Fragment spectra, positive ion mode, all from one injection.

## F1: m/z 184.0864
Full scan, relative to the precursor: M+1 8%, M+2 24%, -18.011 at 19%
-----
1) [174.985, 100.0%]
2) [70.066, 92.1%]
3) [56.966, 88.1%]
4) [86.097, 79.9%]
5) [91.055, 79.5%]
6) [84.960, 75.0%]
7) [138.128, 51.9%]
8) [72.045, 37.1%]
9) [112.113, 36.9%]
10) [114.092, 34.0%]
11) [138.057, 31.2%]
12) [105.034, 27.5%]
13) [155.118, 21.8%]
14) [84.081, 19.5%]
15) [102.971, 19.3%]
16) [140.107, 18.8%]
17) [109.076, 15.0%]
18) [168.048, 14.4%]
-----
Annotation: Small ions: 114.092 C6H12NO+, 109.076 C6H9N2+, 91.055 C7H7+. Often a marker: 91.055 (benzyl or tropylium); isomers are possible. No confident formula. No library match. RT 4.1 min. Collision energy 55.

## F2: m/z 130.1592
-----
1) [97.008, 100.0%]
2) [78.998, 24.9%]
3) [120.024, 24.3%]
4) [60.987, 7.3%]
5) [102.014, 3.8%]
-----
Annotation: Tentative composition C8H20N+. Much of the strong signal is not assigned to this ion. The spectrum may be mixed. RT 4.1 min. Collision energy 55.

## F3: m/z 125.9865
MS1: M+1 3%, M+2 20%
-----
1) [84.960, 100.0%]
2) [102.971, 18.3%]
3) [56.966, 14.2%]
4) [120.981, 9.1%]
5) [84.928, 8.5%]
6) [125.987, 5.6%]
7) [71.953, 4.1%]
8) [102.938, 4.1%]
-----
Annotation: Probably not a sample metabolite as such: calcium adduct ion, CaC3H4NO2+. RT 4.2 min. Collision energy 55.

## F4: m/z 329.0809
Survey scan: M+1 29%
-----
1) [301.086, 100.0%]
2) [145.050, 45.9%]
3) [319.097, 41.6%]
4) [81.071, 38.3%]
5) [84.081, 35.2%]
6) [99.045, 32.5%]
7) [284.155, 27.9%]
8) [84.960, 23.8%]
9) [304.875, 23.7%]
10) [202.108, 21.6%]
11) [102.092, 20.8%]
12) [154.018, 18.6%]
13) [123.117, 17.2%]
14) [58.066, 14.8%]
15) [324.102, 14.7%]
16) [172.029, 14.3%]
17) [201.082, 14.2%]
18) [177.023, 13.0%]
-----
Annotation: Neutral losses: CO to 301.086. Small ions: 145.050 C6H9O4+, 123.117 C9H15+, 102.092 C5H12NO+, 99.045 C5H7O2+, 84.081 C5H10N+, 81.071 C6H9+. Often a marker: 84.081 (lysine or pipecolate immonium); isomers are possible. No confident formula. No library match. RT 4.1 min. Collision energy 55.

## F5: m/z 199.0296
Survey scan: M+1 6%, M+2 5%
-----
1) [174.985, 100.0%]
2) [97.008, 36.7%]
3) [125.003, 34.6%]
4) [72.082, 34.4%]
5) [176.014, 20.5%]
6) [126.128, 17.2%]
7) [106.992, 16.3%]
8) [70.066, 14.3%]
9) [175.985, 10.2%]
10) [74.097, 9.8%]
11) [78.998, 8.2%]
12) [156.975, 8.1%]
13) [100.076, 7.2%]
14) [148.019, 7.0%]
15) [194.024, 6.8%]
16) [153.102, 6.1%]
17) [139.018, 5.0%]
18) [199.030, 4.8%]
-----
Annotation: No confident formula. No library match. RT 4.2 min. Collision energy 55.

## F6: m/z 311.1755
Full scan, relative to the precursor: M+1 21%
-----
1) [179.086, 100.0%] C14H11+
2) [160.055, 39.0%]
3) [178.078, 32.9%] C14H10+•
4) [158.039, 13.1%]
5) [72.082, 12.0%] C4H10N+
6) [289.134, 11.2%]
7) [269.108, 10.5%]
8) [180.089, 7.6%]
9) [243.129, 7.4%]
10) [271.124, 7.0%]
11) [225.118, 5.6%]
12) [183.071, 4.0%]
13) [253.113, 3.5%]
14) [287.118, 3.3%]
-----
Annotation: Tentatively NCCCCNC(=O)OCC1c2ccccc2-c2ccccc21 (C19H22N2O2, [M+H]+). Likely class: Fluorenes. RT 4.2 min. Collision energy 55.
Ranked candidates for C19H22N2O2 [M+H]+: NCCCCNC(=O)OCC1c2ccccc2-c2ccccc21 (0.65); something else (0.35)

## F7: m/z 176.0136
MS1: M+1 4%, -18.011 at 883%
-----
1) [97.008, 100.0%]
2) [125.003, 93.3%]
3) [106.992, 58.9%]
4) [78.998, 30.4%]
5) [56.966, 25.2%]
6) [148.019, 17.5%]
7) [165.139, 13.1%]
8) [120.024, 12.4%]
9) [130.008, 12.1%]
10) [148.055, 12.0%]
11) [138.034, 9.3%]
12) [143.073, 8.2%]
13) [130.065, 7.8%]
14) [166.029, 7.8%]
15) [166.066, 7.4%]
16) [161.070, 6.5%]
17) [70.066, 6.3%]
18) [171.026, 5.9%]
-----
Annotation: Neutral losses: CO to 148.019, CH2O2 to 130.008. No confident formula. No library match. RT 4.1 min. Collision energy 55.

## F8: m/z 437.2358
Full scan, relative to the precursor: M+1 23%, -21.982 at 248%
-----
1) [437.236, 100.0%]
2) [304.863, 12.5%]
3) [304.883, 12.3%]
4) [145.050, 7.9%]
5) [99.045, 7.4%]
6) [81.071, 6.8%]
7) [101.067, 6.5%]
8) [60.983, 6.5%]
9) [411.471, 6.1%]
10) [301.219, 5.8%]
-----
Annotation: The ion is C18H38NaO10+. This ion alone may not settle the call. RT 4.2 min. Collision energy 55.

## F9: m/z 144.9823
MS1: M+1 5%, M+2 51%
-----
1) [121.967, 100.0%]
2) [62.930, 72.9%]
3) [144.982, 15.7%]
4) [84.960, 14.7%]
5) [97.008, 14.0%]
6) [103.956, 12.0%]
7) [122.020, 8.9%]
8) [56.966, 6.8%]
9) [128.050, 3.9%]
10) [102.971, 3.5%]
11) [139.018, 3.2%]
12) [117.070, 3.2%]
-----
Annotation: Reads as inorganic or metal-containing ion. RT 4.2 min. Collision energy 55.

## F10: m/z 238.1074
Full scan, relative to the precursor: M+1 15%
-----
1) [120.081, 100.0%] C8H10N+
2) [84.960, 7.8%]
3) [103.055, 6.2%] C8H7+
4) [121.084, 3.3%]
-----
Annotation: Ion C12H16NO4+, likely [M+H]+ of C12H15NO4; structure open. A better scan would help confirm this. RT 4.1 min. Collision energy 55.

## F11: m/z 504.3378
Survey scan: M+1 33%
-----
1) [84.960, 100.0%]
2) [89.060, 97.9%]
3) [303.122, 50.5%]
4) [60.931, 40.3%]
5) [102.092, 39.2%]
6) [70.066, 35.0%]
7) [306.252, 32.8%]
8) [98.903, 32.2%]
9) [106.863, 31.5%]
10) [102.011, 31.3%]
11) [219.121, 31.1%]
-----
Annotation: The ion is C22H50NO11+. A better scan would help confirm this. RT 4.2 min. Collision energy 55.

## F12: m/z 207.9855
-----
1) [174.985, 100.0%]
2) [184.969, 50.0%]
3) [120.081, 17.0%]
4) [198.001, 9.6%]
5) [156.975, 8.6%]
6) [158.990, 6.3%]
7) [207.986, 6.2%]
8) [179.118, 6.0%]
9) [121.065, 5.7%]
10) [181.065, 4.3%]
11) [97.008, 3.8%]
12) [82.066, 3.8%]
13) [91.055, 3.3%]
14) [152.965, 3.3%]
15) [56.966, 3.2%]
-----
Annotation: Reads as inorganic or metal-containing ion. RT 4.2 min. Collision energy 55.

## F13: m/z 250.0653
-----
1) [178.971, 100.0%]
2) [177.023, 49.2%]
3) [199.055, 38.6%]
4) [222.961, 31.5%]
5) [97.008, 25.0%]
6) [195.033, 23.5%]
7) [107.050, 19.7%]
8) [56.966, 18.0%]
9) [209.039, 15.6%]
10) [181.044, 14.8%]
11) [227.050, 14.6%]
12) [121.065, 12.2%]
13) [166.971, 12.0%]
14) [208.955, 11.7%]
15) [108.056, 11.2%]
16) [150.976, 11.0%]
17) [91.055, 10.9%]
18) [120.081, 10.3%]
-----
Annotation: Small ions: 121.065 C8H9O+, 120.081 C8H10N+, 108.056 C5H6N3+, 107.050 C7H7O+, 91.055 C7H7+. No confident formula. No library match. RT 4.1 min. Collision energy 55.

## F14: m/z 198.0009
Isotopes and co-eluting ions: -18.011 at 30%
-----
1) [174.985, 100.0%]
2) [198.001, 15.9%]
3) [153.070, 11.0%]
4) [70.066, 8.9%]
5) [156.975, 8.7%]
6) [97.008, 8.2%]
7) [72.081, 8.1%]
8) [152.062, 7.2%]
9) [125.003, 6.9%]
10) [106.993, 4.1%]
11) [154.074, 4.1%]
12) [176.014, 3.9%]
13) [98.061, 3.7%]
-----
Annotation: No confident formula. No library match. RT 4.1 min. Collision energy 55.

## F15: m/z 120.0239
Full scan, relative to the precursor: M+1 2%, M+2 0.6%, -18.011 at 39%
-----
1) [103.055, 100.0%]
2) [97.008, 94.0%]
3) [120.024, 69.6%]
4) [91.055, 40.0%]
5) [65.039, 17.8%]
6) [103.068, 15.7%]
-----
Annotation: No confident formula. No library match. RT 4.1 min. Collision energy 55.

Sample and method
Source: Bacteroides thetaiotaomicron
MS platform: Thermo Q-Exactive HF
Method: Fmoc-derivatization-LC-HRMS
Treatment: 13C-labelled inulin tracer
Strain: ATCC 29148
Time: 24 h
Material: microbial cells
Dataset: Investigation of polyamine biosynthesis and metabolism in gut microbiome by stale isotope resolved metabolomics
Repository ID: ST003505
